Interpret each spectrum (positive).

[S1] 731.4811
(113.101,6.81); (120.965,6.40); (123.122,9.44); (137.136,7.76); (162.978,6.19) "C2H5NaO5P+"; (194.969,11.74); (195.004,100.00); (197.012,11.32); (251.127,7.76); (258.892,5.76); (280.241,9.22); (285.263,6.08); (305.254,5.76); (353.203,6.50); (537.467,5.66); (538.491,5.55); (559.441,5.76) "C35H59O5+"; (559.477,5.87) "C36H63O4+"; (585.063,7.86); (611.870,5.98); (643.998,7.65); (651.218,5.98); (705.933,5.76); (731.479,6.81) "C37H73NaO10P+ (precursor)"
ID: Likely formula C37H73O10P ([M+Na]+, ion C37H73NaO10P+). Estimated probability 0.85. RT 6.4 min.

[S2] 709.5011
(109.104,11.25); (121.105,4.39); (123.121,6.78); (125.128,4.39); (139.156,6.09); (155.170,6.16); (165.167,4.08); (167.983,4.24); (197.010,4.24) "C8H5O6+"; (203.109,5.93); (207.108,5.32); (212.217,4.08); (219.094,5.78); (225.220,14.79) "C15H29O+"; (239.228,6.47); (265.194,4.85); (299.254,18.03); (313.268,13.26); (537.332,4.62); (537.486,100.00); (538.491,32.13); (539.452,6.32); (539.517,5.01); (541.540,4.16); (552.513,5.62); (565.534,5.70); (566.544,4.70); (639.175,4.39); (707.475,5.08)
ID: Likely formula C37H73O10P ([M+H]+, ion C37H74O10P+). Estimated probability 0.81. RT 6.8 min.

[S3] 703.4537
(95.093,7.20); (97.104,14.29); (155.056,5.97) "C4H11O6+"; (165.015,5.59); (172.941,5.21); (176.987,5.11); (177.118,6.16); (195.004,100.00); (257.259,6.44); (285.101,5.87); (314.281,7.39); (402.216,6.63); (510.480,5.49); (551.531,5.02); (644.013,14.11)
ID: Best ion formula, uncertain: C35H69NaO10P+. Estimated probability 0.53. RT 6.7 min.

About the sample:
Acquired on: maXis
Run type: blank
Dataset: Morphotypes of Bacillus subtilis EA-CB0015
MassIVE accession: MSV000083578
